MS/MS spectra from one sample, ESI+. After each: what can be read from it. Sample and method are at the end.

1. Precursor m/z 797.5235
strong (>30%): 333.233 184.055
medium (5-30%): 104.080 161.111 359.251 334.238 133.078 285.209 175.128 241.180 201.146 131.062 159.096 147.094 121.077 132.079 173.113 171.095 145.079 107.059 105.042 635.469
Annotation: Unknown. RT = 8.2 min

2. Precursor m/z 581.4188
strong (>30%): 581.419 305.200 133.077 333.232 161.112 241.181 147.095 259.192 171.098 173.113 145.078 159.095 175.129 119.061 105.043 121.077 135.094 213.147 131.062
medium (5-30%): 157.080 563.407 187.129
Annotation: Losses from the precursor: H2O to 563.407. Small ions: 119.061 C7H7N2+. RT = 8.2 min

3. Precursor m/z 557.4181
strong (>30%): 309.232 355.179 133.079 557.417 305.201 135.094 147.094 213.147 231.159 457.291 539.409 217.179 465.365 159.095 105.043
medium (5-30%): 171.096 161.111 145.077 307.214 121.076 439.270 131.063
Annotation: No confident match or formula. RT = 8.4 min

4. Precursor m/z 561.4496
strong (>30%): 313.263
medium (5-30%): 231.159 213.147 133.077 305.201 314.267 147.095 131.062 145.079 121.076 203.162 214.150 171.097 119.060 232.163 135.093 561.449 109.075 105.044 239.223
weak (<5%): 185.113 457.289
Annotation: Small ions: 119.060 C7H7N2+. RT = 8.5 min

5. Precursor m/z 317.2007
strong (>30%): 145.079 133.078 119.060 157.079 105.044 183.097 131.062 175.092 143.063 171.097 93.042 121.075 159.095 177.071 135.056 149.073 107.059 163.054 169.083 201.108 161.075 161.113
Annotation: Small ions: 119.060 C7H7N2+. RT = 7.9 min

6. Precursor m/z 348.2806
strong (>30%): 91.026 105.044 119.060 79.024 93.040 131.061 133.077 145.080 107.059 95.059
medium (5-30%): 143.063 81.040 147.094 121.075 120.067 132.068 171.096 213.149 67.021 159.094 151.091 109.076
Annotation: Small ions: 119.060 C7H7N2+, 109.076 C6H9N2+. RT = 8.1 min

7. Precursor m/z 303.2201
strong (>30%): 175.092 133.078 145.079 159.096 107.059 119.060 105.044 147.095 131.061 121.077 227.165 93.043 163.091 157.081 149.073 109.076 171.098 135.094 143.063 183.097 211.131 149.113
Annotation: No confident match or formula. RT = 8.3 min

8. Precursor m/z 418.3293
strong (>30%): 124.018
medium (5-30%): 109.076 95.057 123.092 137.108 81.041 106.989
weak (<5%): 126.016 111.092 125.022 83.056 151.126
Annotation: Small ions: 123.092 C7H11N2+, 109.076 C6H9N2+. RT = 7.9 min

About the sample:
Species: Sarcophyton glaucum
Instrument: maXis
Material: soft coral, dried
Method: C18 reverse phase, ESI positive, maXis
Setting: marine, 5-30 m depth
Extract: dichloromethane-methanol (1:1)
Title: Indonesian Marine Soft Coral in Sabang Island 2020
Tags: Diterpenoid, Cembrane, Sabang Island
